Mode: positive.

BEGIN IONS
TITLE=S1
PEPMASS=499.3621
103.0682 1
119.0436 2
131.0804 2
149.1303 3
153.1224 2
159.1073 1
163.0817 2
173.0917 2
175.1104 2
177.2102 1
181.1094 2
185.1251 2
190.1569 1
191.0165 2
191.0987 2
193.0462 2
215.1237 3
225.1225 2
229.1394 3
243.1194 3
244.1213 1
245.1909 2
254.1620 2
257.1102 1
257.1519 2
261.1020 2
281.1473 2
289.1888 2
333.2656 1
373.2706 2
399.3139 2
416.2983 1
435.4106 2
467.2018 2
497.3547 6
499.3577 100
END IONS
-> Small ions: 173.0917 C7H13N2O3+, 131.0804 C5H11N2O2+. No confident formula. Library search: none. Retention time: 8.8 min.

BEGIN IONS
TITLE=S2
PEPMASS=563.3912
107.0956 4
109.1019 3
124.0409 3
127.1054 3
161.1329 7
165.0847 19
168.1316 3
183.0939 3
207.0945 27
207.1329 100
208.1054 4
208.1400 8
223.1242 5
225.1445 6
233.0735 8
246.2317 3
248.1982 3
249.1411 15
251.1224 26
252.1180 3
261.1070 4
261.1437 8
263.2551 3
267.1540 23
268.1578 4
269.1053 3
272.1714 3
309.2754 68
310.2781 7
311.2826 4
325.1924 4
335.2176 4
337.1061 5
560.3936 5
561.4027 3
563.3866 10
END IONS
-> Ion formula probably C31H56NaO7+. Another ion of the same compound would help confirm this. Much of the strong signal is not assigned to this ion. Retention time: 8.8 min.

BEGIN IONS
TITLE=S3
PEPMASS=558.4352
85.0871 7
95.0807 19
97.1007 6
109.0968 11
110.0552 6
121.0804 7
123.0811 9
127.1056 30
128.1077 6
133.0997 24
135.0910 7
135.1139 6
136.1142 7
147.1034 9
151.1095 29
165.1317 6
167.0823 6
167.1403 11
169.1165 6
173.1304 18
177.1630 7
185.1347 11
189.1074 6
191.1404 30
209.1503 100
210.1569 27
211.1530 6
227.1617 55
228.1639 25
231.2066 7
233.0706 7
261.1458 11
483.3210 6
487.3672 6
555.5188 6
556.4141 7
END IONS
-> Ion formula probably C31H60NO7+. This scan alone may not settle the call. Much of the strong signal is not assigned to this ion. Retention time: 8.8 min.

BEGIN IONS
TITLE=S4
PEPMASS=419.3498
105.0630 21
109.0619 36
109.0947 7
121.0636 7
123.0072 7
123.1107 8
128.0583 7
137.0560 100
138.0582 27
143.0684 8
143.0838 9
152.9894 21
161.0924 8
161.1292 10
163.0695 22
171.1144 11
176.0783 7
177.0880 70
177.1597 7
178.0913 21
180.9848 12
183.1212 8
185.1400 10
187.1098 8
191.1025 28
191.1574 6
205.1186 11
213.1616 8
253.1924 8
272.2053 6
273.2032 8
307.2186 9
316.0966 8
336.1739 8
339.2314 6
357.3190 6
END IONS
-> Ion formula probably C27H47O3+. Much of the strong signal is not assigned to this ion. Retention time: 9.0 min.

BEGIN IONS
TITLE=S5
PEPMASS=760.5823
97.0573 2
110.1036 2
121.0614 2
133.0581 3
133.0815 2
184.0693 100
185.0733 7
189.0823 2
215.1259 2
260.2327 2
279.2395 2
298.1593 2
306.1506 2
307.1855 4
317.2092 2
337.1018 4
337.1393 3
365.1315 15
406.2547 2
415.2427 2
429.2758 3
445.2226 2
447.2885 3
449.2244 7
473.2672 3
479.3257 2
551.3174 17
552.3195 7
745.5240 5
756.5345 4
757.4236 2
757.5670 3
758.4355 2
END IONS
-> Composition C42H83NO8P+; not identified further. Retention time: 9.0 min.

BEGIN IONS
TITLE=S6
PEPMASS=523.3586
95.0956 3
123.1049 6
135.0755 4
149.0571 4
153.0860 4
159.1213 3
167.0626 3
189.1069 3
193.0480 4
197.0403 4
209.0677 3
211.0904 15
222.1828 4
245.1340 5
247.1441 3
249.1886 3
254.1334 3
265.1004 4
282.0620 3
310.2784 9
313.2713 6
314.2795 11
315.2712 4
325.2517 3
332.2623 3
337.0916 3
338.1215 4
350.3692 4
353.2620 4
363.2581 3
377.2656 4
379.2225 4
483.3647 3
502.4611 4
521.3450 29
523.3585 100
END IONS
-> Ion formula probably C28H52NaO7+. This scan alone may not settle the call. Retention time: 9.0 min.

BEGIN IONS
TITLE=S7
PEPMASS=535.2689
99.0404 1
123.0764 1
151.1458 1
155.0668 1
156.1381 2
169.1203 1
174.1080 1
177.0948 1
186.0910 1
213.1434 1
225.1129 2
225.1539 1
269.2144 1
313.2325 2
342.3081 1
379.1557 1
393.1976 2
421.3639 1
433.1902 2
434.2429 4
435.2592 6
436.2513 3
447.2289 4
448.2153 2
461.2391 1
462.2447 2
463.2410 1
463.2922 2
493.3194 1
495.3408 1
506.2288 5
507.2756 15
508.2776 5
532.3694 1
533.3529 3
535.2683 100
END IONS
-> Neutral losses: CO to 507.2756. Small ions: 156.1381 C9H18NO+. No confident formula. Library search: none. Retention time: 9.0 min.

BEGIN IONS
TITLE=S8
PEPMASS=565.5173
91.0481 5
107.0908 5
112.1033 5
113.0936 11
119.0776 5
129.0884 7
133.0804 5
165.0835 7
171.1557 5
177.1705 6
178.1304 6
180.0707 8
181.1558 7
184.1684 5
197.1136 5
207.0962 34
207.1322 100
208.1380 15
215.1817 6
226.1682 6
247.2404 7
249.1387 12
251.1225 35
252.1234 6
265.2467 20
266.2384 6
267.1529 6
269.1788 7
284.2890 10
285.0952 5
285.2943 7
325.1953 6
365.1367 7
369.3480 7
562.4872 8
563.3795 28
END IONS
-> Composition C36H69O4+; not identified further. This scan alone may not settle the call. Much of the strong signal is not assigned to this ion. Retention time: 9.0 min.

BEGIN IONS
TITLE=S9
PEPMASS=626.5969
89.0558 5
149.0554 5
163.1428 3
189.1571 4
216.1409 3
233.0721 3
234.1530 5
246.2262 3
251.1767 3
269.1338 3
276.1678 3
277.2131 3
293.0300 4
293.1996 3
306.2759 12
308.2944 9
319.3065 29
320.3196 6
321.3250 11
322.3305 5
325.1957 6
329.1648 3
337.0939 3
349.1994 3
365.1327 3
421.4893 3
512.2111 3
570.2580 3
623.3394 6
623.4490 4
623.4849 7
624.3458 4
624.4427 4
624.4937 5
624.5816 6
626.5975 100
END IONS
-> Small ions: 163.1428 C7H19N2O2+. No confident formula. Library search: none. Retention time: 9.1 min.

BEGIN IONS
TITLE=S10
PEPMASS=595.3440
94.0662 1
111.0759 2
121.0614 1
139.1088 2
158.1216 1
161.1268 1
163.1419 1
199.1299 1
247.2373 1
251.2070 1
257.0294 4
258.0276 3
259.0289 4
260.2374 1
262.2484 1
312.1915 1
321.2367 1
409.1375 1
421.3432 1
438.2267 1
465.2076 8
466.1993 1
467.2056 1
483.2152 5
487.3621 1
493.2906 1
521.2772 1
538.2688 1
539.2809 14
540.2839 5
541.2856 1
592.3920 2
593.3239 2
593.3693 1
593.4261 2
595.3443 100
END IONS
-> Neutral losses: C4H8 to 539.2809. No confident formula. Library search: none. Retention time: 9.1 min.

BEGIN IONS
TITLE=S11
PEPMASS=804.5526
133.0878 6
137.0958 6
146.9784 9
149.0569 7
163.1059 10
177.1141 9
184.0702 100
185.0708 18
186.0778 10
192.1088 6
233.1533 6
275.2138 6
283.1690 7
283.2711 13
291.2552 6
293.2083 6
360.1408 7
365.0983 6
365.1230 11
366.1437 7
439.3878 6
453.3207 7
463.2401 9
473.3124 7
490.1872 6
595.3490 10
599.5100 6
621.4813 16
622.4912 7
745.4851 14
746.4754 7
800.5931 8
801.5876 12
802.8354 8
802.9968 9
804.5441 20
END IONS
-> Ion formula probably C46H79NO8P+. Retention time: 9.3 min.

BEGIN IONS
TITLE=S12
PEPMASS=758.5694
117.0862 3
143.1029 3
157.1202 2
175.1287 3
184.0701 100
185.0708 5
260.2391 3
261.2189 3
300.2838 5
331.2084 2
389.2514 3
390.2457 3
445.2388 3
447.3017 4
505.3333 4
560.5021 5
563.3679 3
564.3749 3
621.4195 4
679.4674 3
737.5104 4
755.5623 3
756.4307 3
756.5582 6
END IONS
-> Composition C42H81NO8P+; not identified further. This scan alone may not settle the call. Retention time: 9.3 min.

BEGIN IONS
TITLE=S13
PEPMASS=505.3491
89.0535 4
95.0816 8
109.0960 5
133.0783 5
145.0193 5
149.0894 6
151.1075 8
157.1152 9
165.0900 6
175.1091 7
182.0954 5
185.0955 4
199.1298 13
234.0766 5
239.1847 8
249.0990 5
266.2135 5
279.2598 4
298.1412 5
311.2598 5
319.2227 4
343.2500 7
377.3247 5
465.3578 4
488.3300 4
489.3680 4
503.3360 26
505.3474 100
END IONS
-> Ion formula probably C28H50NaO6+. This scan alone may not settle the call. Retention time: 9.3 min.

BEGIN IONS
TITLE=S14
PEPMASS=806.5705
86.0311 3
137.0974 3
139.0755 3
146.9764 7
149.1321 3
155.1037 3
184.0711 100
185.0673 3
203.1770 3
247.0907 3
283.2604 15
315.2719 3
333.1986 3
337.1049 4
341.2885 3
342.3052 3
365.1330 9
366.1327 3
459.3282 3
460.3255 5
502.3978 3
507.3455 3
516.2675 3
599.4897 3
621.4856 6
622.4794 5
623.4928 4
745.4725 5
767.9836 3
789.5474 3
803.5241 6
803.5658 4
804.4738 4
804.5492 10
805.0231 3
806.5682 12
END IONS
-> Ion formula probably C46H81NO8P+. Retention time: 9.4 min.

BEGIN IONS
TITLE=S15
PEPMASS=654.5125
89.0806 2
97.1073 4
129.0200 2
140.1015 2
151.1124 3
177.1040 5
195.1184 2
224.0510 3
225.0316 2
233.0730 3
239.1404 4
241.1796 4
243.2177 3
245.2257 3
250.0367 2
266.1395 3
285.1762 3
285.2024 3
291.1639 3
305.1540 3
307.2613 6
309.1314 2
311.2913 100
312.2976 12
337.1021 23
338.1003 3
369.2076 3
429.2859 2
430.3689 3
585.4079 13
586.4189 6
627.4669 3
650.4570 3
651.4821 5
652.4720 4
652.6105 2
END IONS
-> Ion formula probably C34H72NO10+. This scan alone may not settle the call. Much of the strong signal is not assigned to this ion. Retention time: 9.4 min.

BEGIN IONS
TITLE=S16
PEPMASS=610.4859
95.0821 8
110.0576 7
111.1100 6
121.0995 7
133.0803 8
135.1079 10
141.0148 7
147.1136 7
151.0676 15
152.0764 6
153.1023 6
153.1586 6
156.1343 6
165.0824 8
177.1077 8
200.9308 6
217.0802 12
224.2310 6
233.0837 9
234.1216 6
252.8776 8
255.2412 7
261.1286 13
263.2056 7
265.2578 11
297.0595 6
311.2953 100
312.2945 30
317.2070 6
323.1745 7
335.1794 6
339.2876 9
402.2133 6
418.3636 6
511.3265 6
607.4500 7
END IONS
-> Composition C32H68NO9+; not identified further. This scan alone may not settle the call. Retention time: 9.5 min.

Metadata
Species: Homo sapiens
Mass spectrometer: maXis
Study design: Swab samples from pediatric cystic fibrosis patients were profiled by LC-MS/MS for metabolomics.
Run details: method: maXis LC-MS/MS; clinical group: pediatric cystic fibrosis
Dataset: Pediatric CF samples
